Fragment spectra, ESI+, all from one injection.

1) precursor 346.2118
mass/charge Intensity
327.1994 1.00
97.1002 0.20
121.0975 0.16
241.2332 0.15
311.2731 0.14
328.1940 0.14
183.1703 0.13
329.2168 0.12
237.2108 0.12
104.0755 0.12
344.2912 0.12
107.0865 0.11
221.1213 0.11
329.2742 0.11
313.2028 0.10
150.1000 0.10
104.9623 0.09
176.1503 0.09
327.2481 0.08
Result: By mass alone: 107.0865 C8H11+, 97.1002 C7H13+. tR 5.4 min.

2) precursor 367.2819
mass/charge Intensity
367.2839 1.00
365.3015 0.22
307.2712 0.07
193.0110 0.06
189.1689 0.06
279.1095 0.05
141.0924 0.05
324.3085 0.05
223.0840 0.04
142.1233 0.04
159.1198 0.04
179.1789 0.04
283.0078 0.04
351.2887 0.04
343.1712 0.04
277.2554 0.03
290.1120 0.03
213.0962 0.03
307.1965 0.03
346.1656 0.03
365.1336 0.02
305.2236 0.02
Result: The ion is C20H40NaO4+. This ion alone may not settle the call. tR 7.5 min.

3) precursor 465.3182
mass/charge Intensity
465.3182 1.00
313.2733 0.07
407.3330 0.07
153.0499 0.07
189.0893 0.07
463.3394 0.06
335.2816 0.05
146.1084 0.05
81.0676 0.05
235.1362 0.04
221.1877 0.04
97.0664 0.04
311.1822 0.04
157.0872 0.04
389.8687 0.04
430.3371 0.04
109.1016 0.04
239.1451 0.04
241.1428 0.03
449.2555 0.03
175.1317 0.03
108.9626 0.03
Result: By mass alone: 109.1016 C8H13+. tR 7.8 min.

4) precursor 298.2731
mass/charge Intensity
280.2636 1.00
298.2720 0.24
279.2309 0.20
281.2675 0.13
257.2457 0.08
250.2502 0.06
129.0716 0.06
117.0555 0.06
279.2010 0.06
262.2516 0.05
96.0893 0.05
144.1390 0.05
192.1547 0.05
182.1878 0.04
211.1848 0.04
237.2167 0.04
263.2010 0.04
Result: C18H36NO2+; most likely C18H35NO2 as [M+H]+. No structure assigned. tR 5.3 min.
Assigned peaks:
  144.1390: C8H18NO+
  250.2502: C17H32N+
  257.2457: C16H33O2+
  262.2516: C18H32N+
  280.2636: C18H34NO+
  298.2720: C18H36NO2+ (precursor)

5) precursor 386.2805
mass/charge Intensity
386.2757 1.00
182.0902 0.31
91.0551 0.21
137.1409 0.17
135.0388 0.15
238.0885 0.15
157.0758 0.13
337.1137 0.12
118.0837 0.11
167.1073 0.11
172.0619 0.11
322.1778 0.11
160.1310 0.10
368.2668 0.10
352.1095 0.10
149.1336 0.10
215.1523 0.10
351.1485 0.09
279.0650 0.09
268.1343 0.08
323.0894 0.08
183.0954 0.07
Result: Best ion formula, uncertain: C23H36N3O2+. This scan alone may not settle the call. tR 4.5 min.

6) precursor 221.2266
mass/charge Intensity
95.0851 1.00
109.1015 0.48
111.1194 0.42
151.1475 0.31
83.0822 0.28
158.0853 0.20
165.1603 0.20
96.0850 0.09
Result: By mass alone: 151.1475 C11H19+, 109.1015 C8H13+, 95.0851 C7H11+. tR 7.6 min.

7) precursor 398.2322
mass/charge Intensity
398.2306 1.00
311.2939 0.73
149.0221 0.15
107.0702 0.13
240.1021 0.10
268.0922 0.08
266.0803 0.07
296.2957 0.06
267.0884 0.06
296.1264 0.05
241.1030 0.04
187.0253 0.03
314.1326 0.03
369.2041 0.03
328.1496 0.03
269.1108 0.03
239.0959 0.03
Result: The ion is C24H32NO4+. This scan alone may not settle the call. tR 7.2 min.

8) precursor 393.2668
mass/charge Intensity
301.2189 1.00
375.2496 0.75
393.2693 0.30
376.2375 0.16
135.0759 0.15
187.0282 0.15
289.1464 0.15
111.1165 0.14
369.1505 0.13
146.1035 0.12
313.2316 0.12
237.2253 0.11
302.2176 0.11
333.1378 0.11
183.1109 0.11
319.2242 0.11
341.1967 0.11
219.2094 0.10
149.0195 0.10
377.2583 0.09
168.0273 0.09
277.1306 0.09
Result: By mass alone: 111.1165 C8H15+. tR 5.0 min.

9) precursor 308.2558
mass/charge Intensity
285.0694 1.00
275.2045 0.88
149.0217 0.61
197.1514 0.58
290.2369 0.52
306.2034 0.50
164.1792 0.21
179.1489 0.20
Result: Best ion formula, uncertain: C19H34NO2+. This scan alone may not settle the call. tR 6.4 min.

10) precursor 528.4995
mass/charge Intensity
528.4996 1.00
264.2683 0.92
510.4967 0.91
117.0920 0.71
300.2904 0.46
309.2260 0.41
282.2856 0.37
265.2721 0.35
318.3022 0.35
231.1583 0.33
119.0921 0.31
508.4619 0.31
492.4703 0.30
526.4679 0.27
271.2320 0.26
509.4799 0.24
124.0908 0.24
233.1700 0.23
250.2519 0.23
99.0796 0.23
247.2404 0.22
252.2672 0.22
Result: Best ion formula, uncertain: C32H66NO4+. tR 9.0 min.

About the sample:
Organism or sample type: Homo sapiens
Mass spectrometer: maXis
Study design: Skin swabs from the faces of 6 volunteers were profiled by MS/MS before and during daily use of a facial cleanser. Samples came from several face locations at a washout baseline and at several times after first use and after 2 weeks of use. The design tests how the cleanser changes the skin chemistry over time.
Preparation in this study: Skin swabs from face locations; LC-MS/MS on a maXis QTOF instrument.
This injection: material: facial skin swab; time: day 14, 4 hours after use; treatment: Colgate facial cleanser
Title: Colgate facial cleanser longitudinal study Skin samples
